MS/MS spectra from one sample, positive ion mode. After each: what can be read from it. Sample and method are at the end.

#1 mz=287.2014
287.201|100 C19H27O2+ precursor
161.060|52 C10H9O2+ loss of C9H18
105.034|46 C7H5O+ loss of C12H22O
285.205|17
83.013|13 C4H3O2+
115.055|9 C9H7+ loss of C10H20O2
117.070|8 C9H9+ loss of C10H18O2
91.054|7 C7H7+ loss of C12H20O2
129.070|7 C10H9+ loss of C9H18O2
173.084|6
162.063|6
174.088|5
77.038|4 C6H5+
106.036|3
175.066|3
105.071|3 C8H9+ loss of C11H18O2
147.081|3 C10H11O+ loss of C9H16O
93.069|2 C7H9+ loss of C12H18O2
171.080|2 C12H11O+ loss of C7H16O
133.064|2 C9H9O+ loss of C10H18O
143.086|2 C11H11+ loss of C8H16O2
What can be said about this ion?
Likely formula C19H26O2 ([M+H]+, ion C19H27O2+). (p = 0.83). Eluted at 864 s.

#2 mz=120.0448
120.045|100 C7H6NO+ precursor
92.050|59 C6H6N+ loss of CO
65.039|5 C5H5+ loss of C2HNO
93.053|4
What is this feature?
[M+H-H2O]+ of C7H7NO2; probably 2-Aminobenzoic acid, Nc1ccccc1C(=O)O or a near isomer. (p = 0.74). Eluted at 744 s.
Ranked candidates for C7H7NO2 [M+H-H2O]+: 2-Aminobenzoic acid, Nc1ccccc1C(=O)O 0.47 | something else 0.53

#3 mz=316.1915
179.143|100 C12H19O+ loss of C7H7NO2
81.034|27 C5H5O+
314.247|27
120.044|23 C7H6NO+ loss of C12H20O2
95.049|16 C6H7O+
180.146|12
161.133|7 C12H17+ loss of C7H9NO3
107.086|7 C8H11+
97.102|7 C7H13+
79.054|6 C6H7+
81.070|5 C6H9+
95.085|5 C7H11+
Identity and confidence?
Likely formula C19H25NO3 ([M+H]+, ion C19H26NO3+). (p = 0.88). Eluted at 815 s.

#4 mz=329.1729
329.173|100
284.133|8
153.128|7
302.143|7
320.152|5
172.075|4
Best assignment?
Composition C18H26NaO4+; not identified further. This ion alone may not settle the call. Eluted at 745 s.

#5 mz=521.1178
334.089|100 C20H16NO2S+ loss of C10H5NO3
521.115|82 C30H21N2O5S+ precursor
188.034|36 C10H6NO3+
319.065|31 C19H13NO2S+•
335.092|20
272.053|15 C18H10NS+
318.057|15 C19H12NO2S+
360.069|14 C21H14NO3S+ loss of C9H7NO2
300.048|13 C19H10NOS+
317.050|10 C19H11NO2S+•
378.079|9 C21H16NO4S+ loss of C9H5NO
320.069|6
206.045|5 C10H8NO4+
336.089|5
120.045|4 C7H6NO+
Annotation?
Tentative composition C30H21N2O5S+. (p = 0.66). Eluted at 724 s.

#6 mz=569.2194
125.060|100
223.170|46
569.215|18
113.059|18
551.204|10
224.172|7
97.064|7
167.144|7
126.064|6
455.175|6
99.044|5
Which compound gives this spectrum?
Small ions: 125.060 C7H9O2+, 99.044 C5H7O2+. Tentative formulas, best first: C22H37N2O15+ (61% of fragment height). Eluted at 849 s.

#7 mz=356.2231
300.196|100 C19H26NO2+ loss of C3H4O
356.222|35 C22H30NO3+ precursor
301.200|20
173.084|8
198.092|6 C13H12NO+ loss of C9H18O2
176.071|4 C10H10NO2+ loss of C12H20O
172.076|4 C11H10NO+ loss of C11H20O2
What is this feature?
Tentative composition C22H30NO3+. (p = 0.81). Eluted at 793 s.

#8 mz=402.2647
160.076|100 C10H10NO+
220.097|81 C12H14NO3+ loss of C12H22O
164.070|29 C9H10NO2+
127.038|20 C6H7O3+
161.080|12
221.101|7
188.071|7 C11H10NO2+
104.050|5 C7H6N+
Best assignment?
Tentative composition C24H36NO4+. (p = 0.73). Eluted at 929 s.

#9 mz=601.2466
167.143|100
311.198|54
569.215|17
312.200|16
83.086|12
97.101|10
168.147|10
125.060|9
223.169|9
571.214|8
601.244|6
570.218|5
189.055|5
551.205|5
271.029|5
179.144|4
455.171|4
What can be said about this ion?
Small ions: 167.143 C11H19O+, 125.060 C7H9O2+, 97.101 C7H13+, 83.086 C6H11+. Eluted at 819 s.

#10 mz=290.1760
120.044|100 C7H6NO+ loss of C10H18O2
288.224|54
138.055|20 C7H8NO2+ loss of C10H16O
92.050|10 C6H6N+ loss of C11H18O3
121.048|9
231.080|6
175.089|6
69.070|4 C5H9+
What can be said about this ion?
Tentative composition C17H24NO3+. (p = 0.81). Eluted at 703 s.

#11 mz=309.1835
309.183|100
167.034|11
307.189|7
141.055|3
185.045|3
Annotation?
Tentative composition C19H26NaO2+. This ion alone may not settle the call. Eluted at 840 s.

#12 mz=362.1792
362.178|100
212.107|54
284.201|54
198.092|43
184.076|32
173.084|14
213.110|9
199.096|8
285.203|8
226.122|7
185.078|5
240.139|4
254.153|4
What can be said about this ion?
Tentative formulas, best first: C20H28NO3S+ (74% of fragment height). The first would be C20H27NO3S as [M+H]+. Under C20H28NO3S+: fragments: 284.201 C19H26NO+, 240.139 C16H18NO+, 226.122 C15H16NO+, 212.107 C14H14NO+, 198.092 C13H12NO+, 184.076 C12H10NO+. Eluted at 792 s.

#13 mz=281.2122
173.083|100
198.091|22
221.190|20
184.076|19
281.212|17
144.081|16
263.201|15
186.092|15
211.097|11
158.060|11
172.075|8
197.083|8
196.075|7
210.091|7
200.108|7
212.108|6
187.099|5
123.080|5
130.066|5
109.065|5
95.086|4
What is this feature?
Losses from the precursor: H2O to 263.201, C2H4O2 to 221.190. Eluted at 779 s.

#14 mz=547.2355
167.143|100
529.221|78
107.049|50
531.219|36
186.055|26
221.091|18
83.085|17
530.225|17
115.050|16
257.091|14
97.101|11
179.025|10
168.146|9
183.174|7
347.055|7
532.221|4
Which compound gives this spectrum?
Small ions: 115.050 C4H7N2O2+, 107.049 C7H7O+, 97.101 C7H13+. Eluted at 763 s.

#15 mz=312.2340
312.234|100 C21H30NO+ precursor
173.084|39 C11H11NO+•
174.088|11
186.091|11 C12H12NO+ loss of C9H18
184.076|9 C12H10NO+ loss of C9H20
198.091|8 C13H12NO+ loss of C8H18
144.081|7 C10H10N+ loss of C11H20O
200.107|4 C13H14NO+ loss of C8H16
187.098|4
172.076|4 C11H10NO+ loss of C10H20
199.098|3
212.107|3 C14H14NO+ loss of C7H16
145.087|2
214.122|2 C14H16NO+ loss of C7H14
What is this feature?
Tentatively CCCCCCCCC=CCc1[nH]c2ccccc2c(=O)c1C or a related isomer (C21H29NO, [M+H]+). (p = 0.56). Eluted at 758 s.
Ranked candidates for C21H29NO [M+H]+: CCCCCCCCC=CCc1[nH]c2ccccc2c(=O)c1C 0.56 | CCCCCCCC=CCCc1cc(=O)c2ccccc2n1C (in silico) 0.04 | something else 0.40

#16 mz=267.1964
167.143|100 C11H19O+ loss of C5H8O2
168.147|12
267.197|10 C16H27O3+ precursor
83.086|9 C6H11+ loss of C10H16O3
85.029|6 C4H5O2+ loss of C12H22O
Which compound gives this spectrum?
Likely formula C16H26O3 ([M+H]+, ion C16H27O3+). (p = 0.72). Eluted at 729 s.

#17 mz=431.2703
282.185|100 C19H24NO+ loss of C9H11NO
283.187|19
184.075|18 C12H10NO+
198.090|5
Which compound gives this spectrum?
Tentative composition C28H35N2O2+. (p = 0.68). Eluted at 820 s.

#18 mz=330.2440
330.243|100 C21H32NO2+ precursor
173.084|48 C11H11NO+•
164.095|23
149.071|22
121.076|12
200.107|11 C13H14NO+ loss of C8H18O
186.091|9 C12H12NO+ loss of C9H20O
176.071|8 C10H10NO2+ loss of C11H22
122.084|7
174.087|5
146.084|5
187.097|4
172.075|4 C11H10NO+ loss of C10H22O
130.065|4 C9H8N+
144.081|3 C10H10N+ loss of C11H22O2
158.061|3 C10H8NO+ loss of C11H24O
312.232|3 C21H30NO+ loss of H2O
145.076|3
328.227|3
163.087|2
167.142|2
165.096|2
Identity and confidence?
Tentative composition C21H32NO2+. (p = 0.61). Eluted at 788 s.
Ranked candidates for C21H31NO2 [M+H]+: 1-hydroxy-3-methyl-2-undecylquinolin-4-one, CCCCCCCCCCCc1c(C)c(=O)c2ccccc2n1O 0.17 | 1-hydroxy-2-methyl-3-undecylquinolin-4-one, CCCCCCCCCCCc1c(C)n(O)c2ccccc2c1=O 0.07 | 2-dodecyl-1-hydroxyquinolin-4-one, CCCCCCCCCCCCc1cc(=O)c2ccccc2n1O 0.05 | something else 0.71

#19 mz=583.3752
120.044|100 C7H6NO+
292.191|29 C17H26NO3+
138.055|23 C7H8NO2+
121.048|8
293.194|5
Identity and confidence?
Tentative composition C34H51N2O6+. (p = 0.83). Eluted at 754 s.
Ranked candidates for C17H25NO3 [2M+H]+: 2-(decanoylamino)benzoic acid, CCCCCCCCCC(=O)Nc1ccccc1C(=O)O 0.30 | decanoyl 2-aminobenzoate, CCCCCCCCCC(=O)OC(=O)c1ccccc1N 0.06 | something else 0.64

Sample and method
Species: Burkholderia
Instrument: impact
This injection: medium: LB; strain: Burkholderia multivorans CF-1; time: 48 h; extract: ethyl acetate
Dataset: Burkholderia trimethoprim LB
Keywords: Burkholderia, Trimethoprim
Repository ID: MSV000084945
